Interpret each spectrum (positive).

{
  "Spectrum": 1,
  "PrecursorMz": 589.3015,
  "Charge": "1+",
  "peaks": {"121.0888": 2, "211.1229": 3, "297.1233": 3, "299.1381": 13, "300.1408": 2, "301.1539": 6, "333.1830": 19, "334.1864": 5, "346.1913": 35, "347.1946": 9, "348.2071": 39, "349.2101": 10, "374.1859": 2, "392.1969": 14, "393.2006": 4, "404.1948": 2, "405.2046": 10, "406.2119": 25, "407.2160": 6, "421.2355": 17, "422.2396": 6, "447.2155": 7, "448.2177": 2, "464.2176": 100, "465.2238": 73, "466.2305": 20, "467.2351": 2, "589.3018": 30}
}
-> Likely formula C33H40N4O6 ([M+H]+, ion C33H41N4O6+). Retention time: 3.7 min.
Chance of each structure for C33H40N4O6 [M+H]+: CC=C1C(=CC2=NC(=Cc3[nH]c(CC4NC(=O)C(CC)=C4C)c(C)c3CCC(=O)O)C(CCC(=O)O)=C2C)NC(=O)C1C (in silico): 10%; something else: 90%
Peak formulas, by exact mass: 299.1381 C17H19N2O3+; 301.1539 C17H21N2O3+; 346.1913 C22H24N3O+; 348.2071 C22H26N3O+; 392.1969 C23H26N3O3+; 406.2119 C24H28N3O3+; 447.2155 C28H31O5+; 464.2176 C26H30N3O5+; 465.2238 C26H31N3O5+•; 589.3018 C33H41N4O6+ (precursor)

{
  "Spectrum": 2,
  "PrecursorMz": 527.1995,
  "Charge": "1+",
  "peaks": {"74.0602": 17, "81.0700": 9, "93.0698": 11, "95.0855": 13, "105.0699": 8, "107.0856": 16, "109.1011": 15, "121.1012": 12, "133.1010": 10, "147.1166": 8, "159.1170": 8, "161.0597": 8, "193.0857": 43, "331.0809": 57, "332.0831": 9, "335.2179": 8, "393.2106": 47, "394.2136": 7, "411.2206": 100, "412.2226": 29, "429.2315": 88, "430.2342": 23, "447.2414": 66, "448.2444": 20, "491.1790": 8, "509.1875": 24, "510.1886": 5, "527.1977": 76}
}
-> Precursor loses H2O to 509.1875, SO3 to 447.2414. Fragments with one fitting formula: 159.1170 C12H15+, 147.1166 C11H15+, 109.1011 C8H13+, 107.0856 C8H11+, 105.0699 C8H9+, 95.0855 C7H11+, 93.0698 C7H9+, 81.0700 C6H9+, 74.0602 C3H8NO+. Candidate ion formulas, none certain: C23H35N4O6S2+ (score 0.08, explains 100%). Retention time: 3.7 min.

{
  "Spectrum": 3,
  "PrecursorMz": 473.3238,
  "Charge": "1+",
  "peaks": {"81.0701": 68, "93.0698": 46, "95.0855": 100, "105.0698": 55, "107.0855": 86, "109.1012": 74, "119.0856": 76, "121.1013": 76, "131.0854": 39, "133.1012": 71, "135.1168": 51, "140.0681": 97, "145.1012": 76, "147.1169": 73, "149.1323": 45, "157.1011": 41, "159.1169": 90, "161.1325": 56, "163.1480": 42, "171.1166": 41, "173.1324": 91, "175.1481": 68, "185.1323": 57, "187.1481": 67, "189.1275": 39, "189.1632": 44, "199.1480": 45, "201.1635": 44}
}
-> Best ion formula, uncertain: C29H45O5+. Retention time: 3.7 min.
Peak formulas, by exact mass: 81.0701 C6H9+; 93.0698 C7H9+; 95.0855 C7H11+; 105.0698 C8H9+; 107.0855 C8H11+; 109.1012 C8H13+; 119.0856 C9H11+; 131.0854 C10H11+; 135.1168 C10H15+; 145.1012 C11H13+; 147.1169 C11H15+; 149.1323 C11H17+; 157.1011 C12H13+; 159.1169 C12H15+; 161.1325 C12H17+; 163.1480 C12H19+; 171.1166 C13H15+; 173.1324 C13H17+; 175.1481 C13H19+; 185.1323 C14H17+; 187.1481 C14H19+; 189.1275 C13H17O+; 189.1632 C14H21+; 199.1480 C15H19+; 201.1635 C15H21+

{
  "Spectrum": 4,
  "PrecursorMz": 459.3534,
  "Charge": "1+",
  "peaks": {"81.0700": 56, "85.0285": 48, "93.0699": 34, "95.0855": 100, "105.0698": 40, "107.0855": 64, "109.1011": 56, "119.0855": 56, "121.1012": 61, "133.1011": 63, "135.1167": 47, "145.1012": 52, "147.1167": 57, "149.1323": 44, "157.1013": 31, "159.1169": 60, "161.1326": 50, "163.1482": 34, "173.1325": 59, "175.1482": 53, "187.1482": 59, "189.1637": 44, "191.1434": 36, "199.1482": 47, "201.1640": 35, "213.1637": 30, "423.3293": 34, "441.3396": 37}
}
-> Fragments with one fitting formula: 173.1325 C13H17+, 163.1482 C12H19+, 161.1326 C12H17+, 159.1169 C12H15+, 157.1013 C12H13+, 149.1323 C11H17+, 147.1167 C11H15+, 145.1012 C11H13+, 135.1167 C10H15+, 119.0855 C9H11+, 109.1011 C8H13+, 107.0855 C8H11+, 105.0698 C8H9+, 95.0855 C7H11+, 93.0699 C7H9+, 85.0285 C4H5O2+, 81.0700 C6H9+. Retention time: 3.7 min.

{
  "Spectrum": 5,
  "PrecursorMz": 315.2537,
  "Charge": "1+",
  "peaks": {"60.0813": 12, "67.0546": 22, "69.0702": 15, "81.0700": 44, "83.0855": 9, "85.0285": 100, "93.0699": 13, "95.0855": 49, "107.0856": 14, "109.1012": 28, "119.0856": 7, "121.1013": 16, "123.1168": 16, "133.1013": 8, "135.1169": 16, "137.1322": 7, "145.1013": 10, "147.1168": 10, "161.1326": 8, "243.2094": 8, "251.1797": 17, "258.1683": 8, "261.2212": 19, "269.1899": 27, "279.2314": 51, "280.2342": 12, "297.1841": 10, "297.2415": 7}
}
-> Likely formula C18H34O4 ([M+H]+, ion C18H35O4+). Retention time: 3.7 min.
Peak formulas, by exact mass: 67.0546 C5H7+; 69.0702 C5H9+; 81.0700 C6H9+; 83.0855 C6H11+; 85.0285 C4H5O2+; 93.0699 C7H9+; 95.0855 C7H11+; 107.0856 C8H11+; 109.1012 C8H13+; 119.0856 C9H11+; 123.1168 C9H15+; 135.1169 C10H15+; 137.1322 C10H17+; 145.1013 C11H13+; 147.1168 C11H15+; 161.1326 C12H17+; 243.2094 C18H27+; 261.2212 C18H29O+; 279.2314 C18H31O2+; 297.2415 C18H33O3+

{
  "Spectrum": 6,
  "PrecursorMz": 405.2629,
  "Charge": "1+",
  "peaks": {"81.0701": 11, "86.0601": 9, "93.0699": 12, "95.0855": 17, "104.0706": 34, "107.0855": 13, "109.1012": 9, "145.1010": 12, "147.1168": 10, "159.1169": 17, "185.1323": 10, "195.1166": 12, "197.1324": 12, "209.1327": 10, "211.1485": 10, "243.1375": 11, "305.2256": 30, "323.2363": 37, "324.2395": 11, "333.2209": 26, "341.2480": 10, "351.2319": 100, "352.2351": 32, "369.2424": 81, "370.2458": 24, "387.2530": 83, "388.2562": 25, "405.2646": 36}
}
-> Likely formula C24H36O5 ([M+H]+, ion C24H37O5+). Class: Steroids and steroid derivatives. Retention time: 3.7 min.
Chance of each structure for C24H36O5 [M+H]+: 12alpha-hydroxy-3,7-diketocholanic acid, CC(CCC(=O)O)C1CCC2C3C(=O)CC4CC(=O)CCC4(C)C3CC(O)C12C: 15%; 3alpha,12alpha-Dihydroxy-6-oxo-5beta-chol-7-en-24-oic Acid, CC(CCC(=O)O)C1CCC2C3=CC(=O)C4CC(O)CCC4(C)C3CC(O)C21C: 9%; 6,7-diketolithocholic acid, CC(CCC(=O)O)C1CCC2C3C(=O)C(=O)C4CC(O)CCC4(C)C3CCC12C: 4%; 3alpha-Hydroxy-1,7-dioxo-5beta-cholan-24-oic Acid, CC(CCC(=O)O)C1CCC2C3C(=O)CC4CC(O)CC(=O)C4(C)C3CCC12C: 4%; 2beta,3beta-Dihydroxy-6-oxo-5alpha-chol-7-en-24-oic acid, CC(CCC(=O)O)C1CCC2C3=CC(=O)C4CC(O)C(O)CC4(C)C3CCC21C: 3%; something else: 65%
Peak formulas, by exact mass: 81.0701 C6H9+; 93.0699 C7H9+; 95.0855 C7H11+; 107.0855 C8H11+; 109.1012 C8H13+; 145.1010 C11H13+; 147.1168 C11H15+; 159.1169 C12H15+; 185.1323 C14H17+; 195.1166 C15H15+; 197.1324 C15H17+; 209.1327 C16H17+; 211.1485 C16H19+; 243.1375 C16H19O2+; 305.2256 C23H29+; 323.2363 C23H31O+; 333.2209 C24H29O+; 341.2480 C23H33O2+; 351.2319 C24H31O2+; 369.2424 C24H33O3+; 387.2530 C24H35O4+; 405.2646 C24H37O5+ (precursor)

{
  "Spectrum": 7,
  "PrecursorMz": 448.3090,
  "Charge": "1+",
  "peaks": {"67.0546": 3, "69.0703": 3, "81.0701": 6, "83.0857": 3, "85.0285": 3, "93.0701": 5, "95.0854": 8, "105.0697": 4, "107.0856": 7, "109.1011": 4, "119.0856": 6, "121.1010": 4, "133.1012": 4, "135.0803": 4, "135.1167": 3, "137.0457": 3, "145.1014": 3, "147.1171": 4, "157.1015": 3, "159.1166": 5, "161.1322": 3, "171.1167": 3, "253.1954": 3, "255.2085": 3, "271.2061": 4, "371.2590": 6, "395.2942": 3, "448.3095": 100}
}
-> Fragments with one fitting formula: 171.1167 C13H15+, 161.1322 C12H17+, 159.1166 C12H15+, 157.1015 C12H13+, 147.1171 C11H15+, 145.1014 C11H13+, 135.1167 C10H15+, 119.0856 C9H11+, 109.1011 C8H13+, 107.0856 C8H11+, 105.0697 C8H9+, 95.0854 C7H11+, 93.0701 C7H9+, 85.0285 C4H5O2+, 83.0857 C6H11+, 81.0701 C6H9+, 69.0703 C5H9+, 67.0546 C5H7+. Retention time: 3.7 min.

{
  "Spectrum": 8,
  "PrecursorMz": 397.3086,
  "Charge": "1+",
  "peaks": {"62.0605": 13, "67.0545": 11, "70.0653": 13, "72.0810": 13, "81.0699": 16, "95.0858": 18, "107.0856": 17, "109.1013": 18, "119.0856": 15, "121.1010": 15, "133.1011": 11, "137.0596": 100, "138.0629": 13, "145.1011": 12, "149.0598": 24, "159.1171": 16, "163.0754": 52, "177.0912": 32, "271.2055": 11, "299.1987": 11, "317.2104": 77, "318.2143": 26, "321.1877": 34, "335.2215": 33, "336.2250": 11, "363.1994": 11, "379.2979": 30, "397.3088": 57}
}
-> Precursor loses H2O to 379.2979. Fragments with one fitting formula: 159.1171 C12H15+, 145.1011 C11H13+, 119.0856 C9H11+, 109.1013 C8H13+, 107.0856 C8H11+, 95.0858 C7H11+, 81.0699 C6H9+, 72.0810 C4H10N+, 70.0653 C4H8N+, 67.0545 C5H7+, 62.0605 C2H8NO+. Retention time: 3.8 min.

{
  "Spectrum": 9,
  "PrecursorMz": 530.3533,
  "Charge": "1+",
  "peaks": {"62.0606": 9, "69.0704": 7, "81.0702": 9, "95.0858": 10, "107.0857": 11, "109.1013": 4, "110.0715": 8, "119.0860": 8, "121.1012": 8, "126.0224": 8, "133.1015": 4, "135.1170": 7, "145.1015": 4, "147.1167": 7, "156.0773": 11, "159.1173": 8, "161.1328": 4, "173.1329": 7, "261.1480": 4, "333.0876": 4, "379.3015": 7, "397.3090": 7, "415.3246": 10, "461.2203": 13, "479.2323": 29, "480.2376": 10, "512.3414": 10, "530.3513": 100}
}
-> Best ion formula, uncertain: C28H52NO6S+. This scan alone may not settle the call. Retention time: 3.8 min.
Peak formulas, by exact mass: 62.0606 C2H8NO+; 69.0704 C5H9+; 81.0702 C6H9+; 95.0858 C7H11+; 107.0857 C8H11+; 109.1013 C8H13+; 119.0860 C9H11+; 126.0224 C2H8NO3S+; 135.1170 C10H15+; 145.1015 C11H13+; 147.1167 C11H15+; 159.1173 C12H15+; 161.1328 C12H17+; 173.1329 C13H17+; 261.1480 C16H21O3+; 397.3090 C27H41O2+; 415.3246 C24H47O3S+; 512.3414 C28H50NO5S+; 530.3513 C28H52NO6S+ (precursor)

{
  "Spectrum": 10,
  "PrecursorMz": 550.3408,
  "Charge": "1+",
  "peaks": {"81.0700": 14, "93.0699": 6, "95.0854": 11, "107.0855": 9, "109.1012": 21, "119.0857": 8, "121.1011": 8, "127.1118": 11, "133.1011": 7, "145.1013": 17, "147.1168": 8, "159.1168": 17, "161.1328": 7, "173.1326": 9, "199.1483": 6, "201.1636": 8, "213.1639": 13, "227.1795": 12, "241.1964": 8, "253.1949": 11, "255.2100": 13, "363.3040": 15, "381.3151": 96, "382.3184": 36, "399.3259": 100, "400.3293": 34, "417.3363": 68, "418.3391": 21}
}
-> Ion formula C27H52NO8S+; adduct and structure open. Retention time: 3.8 min.

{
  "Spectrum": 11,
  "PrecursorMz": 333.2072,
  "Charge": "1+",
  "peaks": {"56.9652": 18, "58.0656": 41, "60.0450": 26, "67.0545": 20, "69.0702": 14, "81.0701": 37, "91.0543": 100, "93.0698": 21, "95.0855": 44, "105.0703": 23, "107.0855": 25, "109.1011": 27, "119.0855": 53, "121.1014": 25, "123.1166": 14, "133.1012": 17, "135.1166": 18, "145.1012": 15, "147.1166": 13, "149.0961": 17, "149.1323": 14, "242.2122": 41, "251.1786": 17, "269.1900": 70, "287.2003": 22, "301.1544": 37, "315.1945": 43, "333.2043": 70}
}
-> Likely formula C20H28O4 ([M+H]+, ion C20H29O4+). Retention time: 3.8 min.
Peak formulas, by exact mass: 67.0545 C5H7+; 69.0702 C5H9+; 81.0701 C6H9+; 91.0543 C7H7+; 93.0698 C7H9+; 95.0855 C7H11+; 105.0703 C8H9+; 107.0855 C8H11+; 109.1011 C8H13+; 119.0855 C9H11+; 123.1166 C9H15+; 135.1166 C10H15+; 145.1012 C11H13+; 147.1166 C11H15+; 149.0961 C10H13O+; 149.1323 C11H17+; 251.1786 C19H23+; 269.1900 C19H25O+; 287.2003 C19H27O2+; 315.1945 C20H27O3+; 333.2043 C20H29O4+ (precursor)

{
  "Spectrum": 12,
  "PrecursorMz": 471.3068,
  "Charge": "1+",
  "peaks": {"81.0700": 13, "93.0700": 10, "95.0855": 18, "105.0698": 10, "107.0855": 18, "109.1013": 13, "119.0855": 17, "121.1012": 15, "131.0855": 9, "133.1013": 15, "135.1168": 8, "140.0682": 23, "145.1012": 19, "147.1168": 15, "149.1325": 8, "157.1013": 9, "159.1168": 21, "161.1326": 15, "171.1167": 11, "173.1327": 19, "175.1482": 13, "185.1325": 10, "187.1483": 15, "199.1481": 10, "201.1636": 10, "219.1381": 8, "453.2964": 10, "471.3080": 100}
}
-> Precursor loses H2O to 453.2964. Fragments with one fitting formula: 173.1327 C13H17+, 171.1167 C13H15+, 161.1326 C12H17+, 159.1168 C12H15+, 157.1013 C12H13+, 149.1325 C11H17+, 147.1168 C11H15+, 145.1012 C11H13+, 135.1168 C10H15+, 131.0855 C10H11+, 119.0855 C9H11+, 109.1013 C8H13+, 107.0855 C8H11+, 105.0698 C8H9+, 95.0855 C7H11+, 93.0700 C7H9+, 81.0700 C6H9+. Retention time: 3.8 min.

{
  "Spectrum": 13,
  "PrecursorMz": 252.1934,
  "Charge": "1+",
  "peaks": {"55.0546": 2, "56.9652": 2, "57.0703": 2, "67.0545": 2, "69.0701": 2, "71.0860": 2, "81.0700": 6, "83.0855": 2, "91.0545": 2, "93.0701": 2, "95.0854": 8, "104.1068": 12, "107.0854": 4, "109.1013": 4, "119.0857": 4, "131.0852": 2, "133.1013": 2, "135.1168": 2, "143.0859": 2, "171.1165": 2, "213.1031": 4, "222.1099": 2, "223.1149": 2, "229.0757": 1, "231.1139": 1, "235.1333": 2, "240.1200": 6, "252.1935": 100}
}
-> Likely formula C13H27NO2 ([M+Na]+, ion C13H27NNaO2+). Another ion of the same compound would help confirm this. Retention time: 3.8 min.
Peak formulas, by exact mass: 55.0546 C4H7+; 57.0703 C4H9+; 67.0545 C5H7+; 69.0701 C5H9+; 71.0860 C5H11+; 81.0700 C6H9+; 83.0855 C6H11+; 91.0545 C7H7+; 93.0701 C7H9+; 95.0854 C7H11+; 104.1068 C5H14NO+; 107.0854 C8H11+; 109.1013 C8H13+; 119.0857 C9H11+; 135.1168 C10H15+; 252.1935 C13H27NNaO2+ (precursor)

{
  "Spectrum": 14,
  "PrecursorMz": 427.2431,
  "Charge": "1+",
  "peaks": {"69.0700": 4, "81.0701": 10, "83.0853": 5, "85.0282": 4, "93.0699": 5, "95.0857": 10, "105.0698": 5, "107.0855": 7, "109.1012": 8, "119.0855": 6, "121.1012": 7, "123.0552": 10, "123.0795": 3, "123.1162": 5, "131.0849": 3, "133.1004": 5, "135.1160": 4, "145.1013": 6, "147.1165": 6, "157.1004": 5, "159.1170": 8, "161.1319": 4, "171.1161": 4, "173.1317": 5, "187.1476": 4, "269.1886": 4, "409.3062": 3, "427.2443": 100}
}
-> Fragments with one fitting formula: 173.1317 C13H17+, 171.1161 C13H15+, 161.1319 C12H17+, 159.1170 C12H15+, 157.1004 C12H13+, 147.1165 C11H15+, 145.1013 C11H13+, 135.1160 C10H15+, 131.0849 C10H11+, 123.1162 C9H15+, 119.0855 C9H11+, 109.1012 C8H13+, 107.0855 C8H11+, 105.0698 C8H9+, 95.0857 C7H11+, 93.0699 C7H9+, 85.0282 C4H5O2+, 83.0853 C6H11+, 81.0701 C6H9+, 69.0700 C5H9+. Candidate ion formulas, none certain: C21H35N2O7+ (score 0.26, explains 100%). Retention time: 3.8 min.

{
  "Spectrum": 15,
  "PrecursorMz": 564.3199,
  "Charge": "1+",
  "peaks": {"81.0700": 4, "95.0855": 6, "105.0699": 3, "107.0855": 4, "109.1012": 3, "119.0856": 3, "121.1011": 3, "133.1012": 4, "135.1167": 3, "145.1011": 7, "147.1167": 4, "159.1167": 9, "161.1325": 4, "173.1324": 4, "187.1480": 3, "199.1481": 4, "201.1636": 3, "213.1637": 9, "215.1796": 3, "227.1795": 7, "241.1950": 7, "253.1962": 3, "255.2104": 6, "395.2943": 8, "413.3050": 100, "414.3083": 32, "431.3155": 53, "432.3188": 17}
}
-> Likely formula C27H46O9S ([M+NH4]+, ion C27H50NO9S+). Retention time: 3.8 min.

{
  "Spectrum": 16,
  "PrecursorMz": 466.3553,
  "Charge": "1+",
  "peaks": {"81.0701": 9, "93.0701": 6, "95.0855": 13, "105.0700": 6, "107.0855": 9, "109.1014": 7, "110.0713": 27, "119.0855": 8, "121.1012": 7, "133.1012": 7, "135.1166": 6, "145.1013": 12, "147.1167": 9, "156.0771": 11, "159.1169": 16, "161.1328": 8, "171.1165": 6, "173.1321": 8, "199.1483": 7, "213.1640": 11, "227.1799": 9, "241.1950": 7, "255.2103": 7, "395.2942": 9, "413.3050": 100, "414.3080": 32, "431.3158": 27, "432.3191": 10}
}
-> Fragments with one fitting formula: 173.1321 C13H17+, 171.1165 C13H15+, 161.1328 C12H17+, 159.1169 C12H15+, 147.1167 C11H15+, 145.1013 C11H13+, 135.1166 C10H15+, 119.0855 C9H11+, 109.1014 C8H13+, 107.0855 C8H11+, 105.0700 C8H9+, 95.0855 C7H11+, 93.0701 C7H9+, 81.0701 C6H9+. Retention time: 3.8 min.

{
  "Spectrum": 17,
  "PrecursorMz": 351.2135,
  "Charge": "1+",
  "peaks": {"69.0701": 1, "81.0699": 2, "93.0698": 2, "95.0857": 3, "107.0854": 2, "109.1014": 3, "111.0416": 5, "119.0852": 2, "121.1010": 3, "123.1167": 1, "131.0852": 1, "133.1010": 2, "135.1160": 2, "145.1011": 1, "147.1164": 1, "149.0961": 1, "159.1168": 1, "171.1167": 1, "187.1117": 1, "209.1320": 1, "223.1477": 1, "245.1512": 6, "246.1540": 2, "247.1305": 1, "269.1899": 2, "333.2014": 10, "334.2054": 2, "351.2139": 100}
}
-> Best ion formula, uncertain: C18H32NaO5+. This spectrum alone may not be enough to confirm it. Retention time: 3.8 min.
Peak formulas, by exact mass: 69.0701 C5H9+; 81.0699 C6H9+; 93.0698 C7H9+; 95.0857 C7H11+; 107.0854 C8H11+; 109.1014 C8H13+; 111.0416 C4H8NaO2+; 119.0852 C9H11+; 123.1167 C9H15+; 131.0852 C10H11+; 135.1160 C10H15+; 145.1011 C11H13+; 147.1164 C11H15+; 149.0961 C10H13O+; 159.1168 C12H15+; 171.1167 C13H15+; 187.1117 C13H15O+; 209.1320 C16H17+; 223.1477 C17H19+; 245.1512 C14H22NaO2+; 247.1305 C13H20NaO3+; 351.2139 C18H32NaO5+ (precursor)

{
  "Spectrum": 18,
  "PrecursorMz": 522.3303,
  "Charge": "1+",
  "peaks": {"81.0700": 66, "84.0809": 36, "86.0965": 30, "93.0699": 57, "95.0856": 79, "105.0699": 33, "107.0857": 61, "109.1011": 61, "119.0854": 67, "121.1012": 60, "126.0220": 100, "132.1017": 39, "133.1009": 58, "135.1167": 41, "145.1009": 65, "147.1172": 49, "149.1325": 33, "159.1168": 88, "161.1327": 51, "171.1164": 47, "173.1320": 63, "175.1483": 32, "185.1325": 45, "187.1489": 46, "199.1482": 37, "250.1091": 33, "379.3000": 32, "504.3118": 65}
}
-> Fragments with one fitting formula: 173.1320 C13H17+, 171.1164 C13H15+, 161.1327 C12H17+, 159.1168 C12H15+, 149.1325 C11H17+, 147.1172 C11H15+, 145.1009 C11H13+, 135.1167 C10H15+, 119.0854 C9H11+, 109.1011 C8H13+, 107.0857 C8H11+, 105.0699 C8H9+, 95.0856 C7H11+, 93.0699 C7H9+, 86.0965 C5H12N+, 84.0809 C5H10N+, 81.0700 C6H9+. Commonly read as 86.0965 (leucine or isoleucine immonium), 84.0809 (lysine or pipecolate immonium), though other structures fit. Retention time: 3.8 min.

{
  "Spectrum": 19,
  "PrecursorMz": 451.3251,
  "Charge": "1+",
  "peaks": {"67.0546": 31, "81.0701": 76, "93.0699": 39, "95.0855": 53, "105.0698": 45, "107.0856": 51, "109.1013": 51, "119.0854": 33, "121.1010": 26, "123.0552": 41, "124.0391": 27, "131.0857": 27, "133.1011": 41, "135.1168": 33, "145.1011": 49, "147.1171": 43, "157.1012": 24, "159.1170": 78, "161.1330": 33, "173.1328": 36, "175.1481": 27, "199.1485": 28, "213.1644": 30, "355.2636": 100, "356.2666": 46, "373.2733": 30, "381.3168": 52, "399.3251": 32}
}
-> Fragments with one fitting formula: 173.1328 C13H17+, 161.1330 C12H17+, 159.1170 C12H15+, 157.1012 C12H13+, 147.1171 C11H15+, 145.1011 C11H13+, 135.1168 C10H15+, 131.0857 C10H11+, 119.0854 C9H11+, 109.1013 C8H13+, 107.0856 C8H11+, 105.0698 C8H9+, 95.0855 C7H11+, 93.0699 C7H9+, 81.0701 C6H9+, 67.0546 C5H7+. Retention time: 3.8 min.

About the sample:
Organism: Mus musculus
Acquired on: Q Exactive
Study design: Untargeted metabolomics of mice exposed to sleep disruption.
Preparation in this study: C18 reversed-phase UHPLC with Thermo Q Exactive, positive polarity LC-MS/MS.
Strain: C57BL/6N
Method: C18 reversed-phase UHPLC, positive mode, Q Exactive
Treatment: sleep disruption (group not specified)
Dataset: ONR MouseStudy
Tags: Sleep disruption
